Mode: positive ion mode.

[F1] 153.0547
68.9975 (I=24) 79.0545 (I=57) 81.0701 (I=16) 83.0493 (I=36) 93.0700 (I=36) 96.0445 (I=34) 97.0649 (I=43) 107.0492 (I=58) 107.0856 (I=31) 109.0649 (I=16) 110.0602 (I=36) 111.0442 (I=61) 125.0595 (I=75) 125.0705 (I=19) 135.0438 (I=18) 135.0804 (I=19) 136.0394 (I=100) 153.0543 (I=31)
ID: The ion is C8H9O3+. RT 60 s.
Annotated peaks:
- 153.0543 precursor
- 135.0438 C8H7O2+ loss of H2O
- 125.0595 C7H9O2+ loss of CO
- 111.0442 C6H7O2+ loss of C2H2O
- 109.0649 C7H9O+ loss of CO2
- 107.0492 C7H7O+ loss of CH2O2
- 97.0649 C6H9O+ loss of C2O2
- 83.0493 C5H7O+ loss of C3H2O2
- 81.0701 C6H9+ loss of C2O3
- 79.0545 C6H7+ loss of C2H2O3
- 68.9975 C3HO2+ loss of C5H8O

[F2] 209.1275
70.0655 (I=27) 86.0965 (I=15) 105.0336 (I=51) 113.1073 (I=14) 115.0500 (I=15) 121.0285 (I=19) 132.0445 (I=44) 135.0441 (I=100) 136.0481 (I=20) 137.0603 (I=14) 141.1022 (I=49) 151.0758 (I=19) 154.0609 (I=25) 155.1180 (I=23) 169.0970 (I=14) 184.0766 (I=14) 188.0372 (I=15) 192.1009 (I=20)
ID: Ion formula probably C11H17N2O2+. The call may need more than this one scan. RT 57 s.
Annotated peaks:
- 192.1009 C11H14NO2+ loss of NH3
- 169.0970 C8H13N2O2+ loss of C3H4
- 155.1180 C8H15N2O+ loss of C3H2O
- 151.0758 C9H11O2+ loss of C2H6N2
- 141.1022 C7H13N2O+ loss of C4H4O
- 137.0603 C8H9O2+ loss of C3H8N2
- 135.0441 C8H7O2+ loss of C3H10N2
- 132.0445 C8H6NO+ loss of C3H11NO
- 121.0285 C7H5O2+ loss of C4H12N2
- 115.0500 C4H7N2O2+ loss of C7H10
- 113.1073 C6H13N2+ loss of C5H4O2
- 105.0336 C7H5O+ loss of C4H12N2O
- 86.0965 C5H12N+ loss of C6H5NO2
- 70.0655 C4H8N+ loss of C7H9NO2

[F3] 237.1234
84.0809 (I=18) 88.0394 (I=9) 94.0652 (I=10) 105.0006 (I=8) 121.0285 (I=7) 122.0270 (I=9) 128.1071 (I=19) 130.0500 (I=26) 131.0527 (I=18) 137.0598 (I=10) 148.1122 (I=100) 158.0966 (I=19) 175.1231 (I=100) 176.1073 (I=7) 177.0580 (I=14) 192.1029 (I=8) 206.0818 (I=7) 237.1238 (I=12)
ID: Ion C12H17N2O3+, likely [M+H]+ of C12H16N2O3; structure open. RT 60 s.
Annotated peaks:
- 237.1238 precursor
- 206.0818 C11H12NO3+ loss of CH5N
- 192.1029 C11H14NO2+ loss of CH3NO
- 176.1073 C11H14NO+ loss of CH3NO2
- 175.1231 C11H15N2+ loss of CH2O3
- 158.0966 C11H12N+ loss of CH5NO3
- 148.1122 C10H14N+ loss of C2H3NO3
- 137.0598 C8H9O2+ loss of C4H8N2O
- 130.0500 C5H8NO3+ loss of C7H9N
- 128.1071 C7H14NO+ loss of C5H3NO2
- 121.0285 C7H5O2+ loss of C5H12N2O
- 94.0652 C6H8N+ loss of C6H9NO3
- 88.0394 C3H6NO2+ loss of C9H11NO
- 84.0809 C5H10N+ loss of C7H7NO3

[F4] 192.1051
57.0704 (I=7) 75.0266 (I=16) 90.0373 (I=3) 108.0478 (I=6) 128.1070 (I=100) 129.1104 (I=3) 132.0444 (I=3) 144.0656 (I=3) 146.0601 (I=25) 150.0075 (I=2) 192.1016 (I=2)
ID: Ion C8H18NO2S+, likely [M+H]+ of C8H17NO2S; structure open. RT 59 s.
Annotated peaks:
- 128.1070 C7H14NO+ loss of CH4OS
- 108.0478 C3H10NOS+ loss of C5H8O
- 75.0266 C3H7S+ loss of C5H11NO2
- 57.0704 C4H9+ loss of C4H9NO2S

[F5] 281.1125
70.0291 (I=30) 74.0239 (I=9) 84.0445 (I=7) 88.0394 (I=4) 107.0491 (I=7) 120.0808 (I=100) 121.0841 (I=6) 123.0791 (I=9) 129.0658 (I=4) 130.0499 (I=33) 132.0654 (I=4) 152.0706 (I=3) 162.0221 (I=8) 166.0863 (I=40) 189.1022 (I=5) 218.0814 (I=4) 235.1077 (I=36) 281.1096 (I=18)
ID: Tentatively beta-aspartyl-phenylalanine, NC(CC(=O)NC(Cc1ccccc1)C(=O)O)C(=O)O (C13H16N2O5, [M+H]+). RT 55 s.
Ranked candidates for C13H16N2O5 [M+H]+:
- beta-aspartyl-phenylalanine, NC(CC(=O)NC(Cc1ccccc1)C(=O)O)C(=O)O (59%)
- Asp-Phe, NC(CC(=O)O)C(=O)NC(Cc1ccccc1)C(=O)O (5%)
- not listed (36%)
Annotated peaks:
- 235.1077 C12H15N2O3+ loss of CH2O2
- 189.1022 C11H13N2O+ loss of C2H4O4
- 166.0863 C9H12NO2+ loss of C4H5NO3
- 132.0654 C5H10NO3+ loss of C8H7NO2
- 130.0499 C5H8NO3+ loss of C8H9NO2
- 120.0808 C8H10N+ loss of C5H7NO5
- 107.0491 C7H7O+ loss of C6H10N2O4
- 84.0445 C4H6NO+ loss of C9H11NO4
- 74.0239 C2H4NO2+
- 70.0291 C3H4NO+

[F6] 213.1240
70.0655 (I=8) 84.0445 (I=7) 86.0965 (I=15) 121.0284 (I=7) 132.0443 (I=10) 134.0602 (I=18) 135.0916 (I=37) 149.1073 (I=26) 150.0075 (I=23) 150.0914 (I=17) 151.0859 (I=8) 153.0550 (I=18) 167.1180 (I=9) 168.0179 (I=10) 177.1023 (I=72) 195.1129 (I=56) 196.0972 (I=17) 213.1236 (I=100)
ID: Ion C10H17N2O3+, likely [M+H]+ of C10H16N2O3; structure open. This scan alone may not settle the call. RT 54 s.
Annotated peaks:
- 213.1236 precursor
- 196.0972 C10H14NO3+ loss of NH3
- 195.1129 C10H15N2O2+ loss of H2O
- 177.1023 C10H13N2O+ loss of 2 H2O
- 167.1180 C9H15N2O+ loss of CH2O2
- 153.0550 C8H9O3+ loss of C2H8N2
- 151.0859 C8H11N2O+ loss of C2H6O2
- 150.0914 C9H12NO+ loss of CH5NO2
- 149.1073 C9H13N2+ loss of CH2O2 + H2O
- 135.0916 C8H11N2+ loss of C2H6O3
- 134.0602 C8H8NO+ loss of C2H9NO2
- 132.0443 C8H6NO+ loss of C2H11NO2
- 121.0284 C7H5O2+ loss of C3H12N2O
- 86.0965 C5H12N+ loss of C5H5NO3
- 84.0445 C4H6NO+ loss of C6H11NO2
- 70.0655 C4H8N+ loss of C6H9NO3

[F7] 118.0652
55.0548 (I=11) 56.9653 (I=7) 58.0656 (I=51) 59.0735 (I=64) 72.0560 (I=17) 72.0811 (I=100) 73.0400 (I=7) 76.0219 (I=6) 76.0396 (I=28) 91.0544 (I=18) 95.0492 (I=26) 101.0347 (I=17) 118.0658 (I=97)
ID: The ion is C8H8N+. RT 56 s.

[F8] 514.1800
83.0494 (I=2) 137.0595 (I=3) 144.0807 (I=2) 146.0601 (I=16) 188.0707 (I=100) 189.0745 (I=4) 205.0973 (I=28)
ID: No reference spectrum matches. Formula candidates: C29H28N3O4S+ (100% of fragment height). RT 57 s.

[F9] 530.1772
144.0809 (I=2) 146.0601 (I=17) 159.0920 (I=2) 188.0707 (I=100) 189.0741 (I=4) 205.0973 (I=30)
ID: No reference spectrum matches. Formula candidates: C25H28N3O10+ (93% of fragment height). RT 54 s.

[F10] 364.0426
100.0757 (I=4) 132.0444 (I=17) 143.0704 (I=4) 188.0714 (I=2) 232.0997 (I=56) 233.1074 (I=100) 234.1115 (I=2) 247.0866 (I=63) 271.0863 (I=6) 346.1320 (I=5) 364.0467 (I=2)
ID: Ion formula probably C14H15KNO8+. Another ion of the same compound would help confirm this. Some main peaks are unassigned, so the spectrum may be mixed. RT 61 s.

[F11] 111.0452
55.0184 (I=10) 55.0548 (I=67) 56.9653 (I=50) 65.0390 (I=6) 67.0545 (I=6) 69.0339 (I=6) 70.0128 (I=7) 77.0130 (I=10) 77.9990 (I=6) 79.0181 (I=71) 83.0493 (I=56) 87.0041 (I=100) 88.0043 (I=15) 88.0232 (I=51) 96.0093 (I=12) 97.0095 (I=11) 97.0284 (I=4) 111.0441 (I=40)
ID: The ion is C6H7O2+. RT 57 s.

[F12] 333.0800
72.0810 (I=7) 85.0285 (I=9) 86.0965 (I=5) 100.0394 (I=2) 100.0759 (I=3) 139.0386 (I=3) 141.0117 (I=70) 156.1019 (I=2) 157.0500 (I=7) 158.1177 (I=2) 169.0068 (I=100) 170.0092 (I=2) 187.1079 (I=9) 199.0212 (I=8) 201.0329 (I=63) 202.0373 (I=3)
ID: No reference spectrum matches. No formula scored well. Small ions: 86.0965 C5H12N+, 85.0285 C4H5O2+, 72.0810 C4H10N+. RT 52 s.

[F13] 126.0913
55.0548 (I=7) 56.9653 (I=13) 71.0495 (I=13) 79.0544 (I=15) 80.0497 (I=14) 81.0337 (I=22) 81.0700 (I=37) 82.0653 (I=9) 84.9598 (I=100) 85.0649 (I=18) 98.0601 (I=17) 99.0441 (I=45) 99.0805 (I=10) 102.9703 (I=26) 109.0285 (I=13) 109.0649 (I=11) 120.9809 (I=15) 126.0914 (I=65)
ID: The ion is C7H12NO+. RT 55 s.

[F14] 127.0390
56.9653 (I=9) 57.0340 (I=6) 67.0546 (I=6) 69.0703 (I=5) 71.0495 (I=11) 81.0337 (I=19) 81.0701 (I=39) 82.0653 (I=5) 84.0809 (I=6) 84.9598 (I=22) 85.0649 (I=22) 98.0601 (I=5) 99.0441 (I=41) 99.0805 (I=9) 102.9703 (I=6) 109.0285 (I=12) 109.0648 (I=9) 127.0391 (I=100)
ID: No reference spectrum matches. No formula scored well. Mass differences fit H2O to 109.0285, CO to 99.0441, CH2O2 to 81.0337. Small ions: 109.0285 C6H5O2+, 81.0337 C5H5O+, 71.0495 C4H7O+, 67.0546 C5H7+, 57.0340 C3H5O+. RT 55 s.

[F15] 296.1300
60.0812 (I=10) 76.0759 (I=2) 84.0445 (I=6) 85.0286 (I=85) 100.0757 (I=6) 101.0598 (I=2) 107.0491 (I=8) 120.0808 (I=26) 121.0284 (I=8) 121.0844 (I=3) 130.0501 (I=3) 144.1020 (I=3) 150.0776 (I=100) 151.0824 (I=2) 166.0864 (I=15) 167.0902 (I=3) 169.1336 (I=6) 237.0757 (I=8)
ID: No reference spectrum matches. No formula scored well. Small ions: 120.0808 C8H10N+, 85.0286 C4H5O2+, 84.0445 C4H6NO+, 60.0812 C3H10N+. Commonly read as 120.0808 (phenylalanine immonium), 85.0286 (the acylcarnitine marker), though other structures fit. RT 59 s.

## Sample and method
Species: Homo sapiens
Acquired on: Q Exactive
Study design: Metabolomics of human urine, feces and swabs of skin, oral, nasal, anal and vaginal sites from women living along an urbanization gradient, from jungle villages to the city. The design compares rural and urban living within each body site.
Method: C18 positive ESI, Q Exactive
Material: urine
Extract: methanol
Clinical group: healthy
Dataset: Amerindians UrbanizationGradient
Accession: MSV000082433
